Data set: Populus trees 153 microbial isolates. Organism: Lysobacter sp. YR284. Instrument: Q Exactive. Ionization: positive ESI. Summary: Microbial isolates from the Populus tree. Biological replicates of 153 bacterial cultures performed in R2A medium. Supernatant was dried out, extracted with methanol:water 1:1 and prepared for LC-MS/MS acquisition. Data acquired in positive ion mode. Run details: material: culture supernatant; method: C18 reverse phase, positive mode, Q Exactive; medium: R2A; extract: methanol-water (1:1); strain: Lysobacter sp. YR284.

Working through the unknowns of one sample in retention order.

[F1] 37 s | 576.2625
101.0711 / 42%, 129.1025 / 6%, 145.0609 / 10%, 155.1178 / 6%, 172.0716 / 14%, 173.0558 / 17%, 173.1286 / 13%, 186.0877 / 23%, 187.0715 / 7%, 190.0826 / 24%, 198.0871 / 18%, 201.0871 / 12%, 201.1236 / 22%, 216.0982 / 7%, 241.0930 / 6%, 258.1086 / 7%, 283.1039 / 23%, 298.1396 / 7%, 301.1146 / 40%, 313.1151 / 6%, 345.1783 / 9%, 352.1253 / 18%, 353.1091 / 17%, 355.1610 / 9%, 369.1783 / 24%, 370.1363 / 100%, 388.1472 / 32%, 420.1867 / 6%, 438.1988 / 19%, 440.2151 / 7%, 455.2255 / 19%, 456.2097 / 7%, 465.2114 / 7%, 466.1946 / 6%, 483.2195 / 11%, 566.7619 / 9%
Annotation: Fragments with one fitting formula: 173.1286 C8H17N2O2+, 173.0558 C6H9N2O4+, 172.0716 C6H10N3O3+, 155.1178 C8H15N2O+, 145.0609 C5H9N2O3+, 129.1025 C6H13N2O+, 101.0711 C4H9N2O+.

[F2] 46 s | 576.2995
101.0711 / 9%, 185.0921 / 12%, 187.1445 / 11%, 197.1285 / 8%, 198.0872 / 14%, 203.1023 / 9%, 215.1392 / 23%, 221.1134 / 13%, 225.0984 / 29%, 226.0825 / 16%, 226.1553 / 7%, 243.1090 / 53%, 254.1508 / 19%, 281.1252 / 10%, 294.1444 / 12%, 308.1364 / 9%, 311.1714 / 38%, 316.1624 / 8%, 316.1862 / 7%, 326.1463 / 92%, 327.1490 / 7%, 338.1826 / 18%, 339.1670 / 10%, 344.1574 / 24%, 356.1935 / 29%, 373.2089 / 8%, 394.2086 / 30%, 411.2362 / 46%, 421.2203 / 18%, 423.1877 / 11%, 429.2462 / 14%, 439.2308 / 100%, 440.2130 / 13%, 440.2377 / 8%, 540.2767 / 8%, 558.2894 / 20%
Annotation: Tentative composition C23H42N7O10+. This ion alone may not settle the call. Confidence 0.74.
Annotated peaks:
  558.2894 C23H40N7O9+ (loss of H2O)
  540.2767 C23H38N7O8+ (loss of 2 H2O)
  440.2130 C19H30N5O7+
  421.2203 C21H31N3O6+•
  411.2362 C18H31N6O5+
  373.2089 C16H29N4O6+
  356.1935 C15H26N5O5+
  344.1574 C13H22N5O6+
  339.1670 C15H23N4O5+
  326.1463 C13H20N5O5+
  316.1862 C14H26N3O5+
  316.1624 C12H22N5O5+
  308.1364 C13H18N5O4+
  294.1444 C14H20N3O4+
  281.1252 C12H17N4O4+
  254.1508 C12H20N3O3+
  243.1090 C9H15N4O4+
  226.1553 C11H20N3O2+
  226.0825 C9H12N3O4+
  225.0984 C9H13N4O3+
  221.1134 C8H17N2O5+
  215.1392 C10H19N2O3+
  203.1023 C8H15N2O4+
  198.0872 C8H12N3O3+
  197.1285 C10H17N2O2+
  187.1445 C9H19N2O2+
  185.0921 C8H13N2O3+
  101.0711 C4H9N2O+

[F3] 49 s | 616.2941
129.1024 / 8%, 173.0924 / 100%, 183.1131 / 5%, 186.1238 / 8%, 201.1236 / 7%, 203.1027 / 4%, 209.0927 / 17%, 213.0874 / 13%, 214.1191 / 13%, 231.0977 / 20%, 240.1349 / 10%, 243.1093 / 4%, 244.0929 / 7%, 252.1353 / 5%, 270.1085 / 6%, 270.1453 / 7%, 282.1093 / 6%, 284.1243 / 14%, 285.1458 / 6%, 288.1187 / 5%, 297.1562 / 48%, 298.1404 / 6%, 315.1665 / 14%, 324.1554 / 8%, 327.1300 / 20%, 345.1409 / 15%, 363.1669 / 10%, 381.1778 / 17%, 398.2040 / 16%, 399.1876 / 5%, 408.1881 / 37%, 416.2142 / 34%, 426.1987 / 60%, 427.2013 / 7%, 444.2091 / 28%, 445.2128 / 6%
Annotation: Fragments with one fitting formula: 173.0924 C7H13N2O3+, 129.1024 C6H13N2O+.

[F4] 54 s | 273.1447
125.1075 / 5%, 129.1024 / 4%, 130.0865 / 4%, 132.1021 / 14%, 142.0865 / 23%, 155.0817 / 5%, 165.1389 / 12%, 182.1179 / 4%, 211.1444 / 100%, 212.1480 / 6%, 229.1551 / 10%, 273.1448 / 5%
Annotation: C12H21N2O5+; most likely C12H20N2O5 as [M+H]+. No structure assigned. Confidence 0.72.
Annotated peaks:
  273.1448 C12H21N2O5+ precursor
  229.1551 C11H21N2O3+ (loss of CO2)
  211.1444 C11H19N2O2+ (loss of CH2O3)
  182.1179 C10H16NO2+ (loss of C2H5NO3)
  165.1389 C10H17N2+
  155.0817 C7H11N2O2+
  142.0865 C7H12NO2+
  132.1021 C6H14NO2+
  125.1075 C7H13N2+

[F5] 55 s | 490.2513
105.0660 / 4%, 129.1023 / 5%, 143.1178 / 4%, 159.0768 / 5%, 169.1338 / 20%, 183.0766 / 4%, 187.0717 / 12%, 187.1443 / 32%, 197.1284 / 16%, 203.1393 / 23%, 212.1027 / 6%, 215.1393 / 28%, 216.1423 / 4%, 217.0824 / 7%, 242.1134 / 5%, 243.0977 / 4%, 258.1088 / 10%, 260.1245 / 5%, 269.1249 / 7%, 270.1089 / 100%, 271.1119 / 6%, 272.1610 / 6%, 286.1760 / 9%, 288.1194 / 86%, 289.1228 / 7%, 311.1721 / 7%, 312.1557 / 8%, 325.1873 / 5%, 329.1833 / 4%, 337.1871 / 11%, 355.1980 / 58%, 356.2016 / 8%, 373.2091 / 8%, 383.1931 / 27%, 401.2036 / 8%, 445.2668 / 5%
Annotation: C20H36N5O9+; most likely C20H35N5O9 as [M+H]+. No structure assigned. Confidence 0.71.
Structure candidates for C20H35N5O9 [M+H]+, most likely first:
  CC(C)CC(NC(=O)C(CCC(=O)O)NC(=O)CNC(=O)C(N)C(C)O)C(=O)NC(C)C(=O)O (in silico): 5%
  CCC(C)C(NC(=O)C(C)NC(=O)C(CC(=O)O)NC(=O)C(N)C(C)O)C(=O)NC(C)C(=O)O (in silico): 5%
  not listed: 90%
Annotated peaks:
  401.2036 C17H29N4O7+ (loss of C3H7NO2)
  383.1931 C17H27N4O6+
  373.2091 C16H29N4O6+
  312.1557 C14H22N3O5+
  311.1721 C14H23N4O4+
  288.1194 C11H18N3O6+
  286.1760 C13H24N3O4+
  272.1610 C12H22N3O4+
  270.1089 C11H16N3O5+
  269.1249 C11H17N4O4+
  260.1245 C10H18N3O5+
  258.1088 C10H16N3O5+
  243.0977 C10H15N2O5+
  242.1134 C10H16N3O4+
  217.0824 C8H13N2O5+
  215.1393 C10H19N2O3+
  212.1027 C9H14N3O3+
  203.1393 C9H19N2O3+
  197.1284 C10H17N2O2+
  187.1443 C9H19N2O2+
  187.0717 C7H11N2O4+
  183.0766 C8H11N2O3+
  169.1338 C9H17N2O+
  159.0768 C6H11N2O3+
  129.1023 C6H13N2O+

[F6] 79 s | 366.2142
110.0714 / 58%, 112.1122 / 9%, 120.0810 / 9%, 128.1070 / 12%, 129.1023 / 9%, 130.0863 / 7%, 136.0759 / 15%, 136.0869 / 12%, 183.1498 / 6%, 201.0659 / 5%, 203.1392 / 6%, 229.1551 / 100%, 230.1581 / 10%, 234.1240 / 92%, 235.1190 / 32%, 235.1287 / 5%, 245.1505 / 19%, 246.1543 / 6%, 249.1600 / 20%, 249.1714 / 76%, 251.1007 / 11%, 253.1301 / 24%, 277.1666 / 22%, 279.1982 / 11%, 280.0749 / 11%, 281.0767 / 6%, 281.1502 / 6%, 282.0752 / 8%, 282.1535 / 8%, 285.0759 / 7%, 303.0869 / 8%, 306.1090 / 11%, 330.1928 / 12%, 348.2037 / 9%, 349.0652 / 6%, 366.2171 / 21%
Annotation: Mass differences fit 2 H2O to 330.1928. Candidate ion formulas, none certain: C17H28N5O4+ (score 0.75, explains 86%). Top candidate: [M+H]+ of C17H27N5O4. Under C17H28N5O4+: assigned ions: 348.2037 C17H26N5O3+, 330.1928 C17H24N5O2+, 281.1502 C14H21N2O4+, 277.1666 C14H21N4O2+, 253.1301 C11H17N4O3+, 249.1714 C13H21N4O+, 249.1600 C14H21N2O2+, 245.1505 C11H21N2O4+, 235.1190 C11H15N4O2+, 234.1240 C12H16N3O2+, 229.1551 C11H21N2O3+, 203.1392 C9H19N2O3+, 201.0659 C11H9N2O2+, 183.1498 C10H19N2O+, 136.0869 C7H10N3+, 136.0759 C8H10NO+, 130.0863 C6H12NO2+, 129.1023 C6H13N2O+, 128.1070 C7H14NO+, 120.0810 C8H10N+, 112.1122 C7H14N+, 110.0714 C5H8N3+.

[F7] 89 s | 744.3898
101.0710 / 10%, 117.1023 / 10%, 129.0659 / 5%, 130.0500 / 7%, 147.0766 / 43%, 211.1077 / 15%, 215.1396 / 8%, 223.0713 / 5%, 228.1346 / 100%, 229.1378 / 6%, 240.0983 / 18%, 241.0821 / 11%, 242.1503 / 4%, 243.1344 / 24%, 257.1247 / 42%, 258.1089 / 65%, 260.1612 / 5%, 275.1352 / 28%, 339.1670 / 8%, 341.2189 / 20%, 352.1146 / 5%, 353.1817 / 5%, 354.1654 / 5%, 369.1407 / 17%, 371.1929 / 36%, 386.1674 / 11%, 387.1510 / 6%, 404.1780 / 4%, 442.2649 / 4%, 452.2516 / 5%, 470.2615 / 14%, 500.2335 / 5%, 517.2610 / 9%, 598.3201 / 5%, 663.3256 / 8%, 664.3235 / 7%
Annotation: Fragments with one fitting formula: 147.0766 C5H11N2O3+, 130.0500 C5H8NO3+, 129.0659 C5H9N2O2+, 117.1023 C5H13N2O+, 101.0710 C4H9N2O+.

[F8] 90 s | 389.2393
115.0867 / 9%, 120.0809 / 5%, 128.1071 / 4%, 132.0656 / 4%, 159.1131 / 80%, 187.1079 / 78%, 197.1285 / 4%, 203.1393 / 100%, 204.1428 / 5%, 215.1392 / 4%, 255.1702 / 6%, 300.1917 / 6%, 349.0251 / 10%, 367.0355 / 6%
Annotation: C17H33N4O6+; most likely C17H32N4O6 as [M+H]+. No structure assigned. Confidence 0.71.
Annotated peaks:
  300.1917 C14H26N3O4+ (loss of C3H7NO2)
  255.1702 C13H23N2O3+
  203.1393 C9H19N2O3+
  187.1079 C8H15N2O3+
  159.1131 C7H15N2O2+
  120.0809 C8H10N+
  115.0867 C5H11N2O+
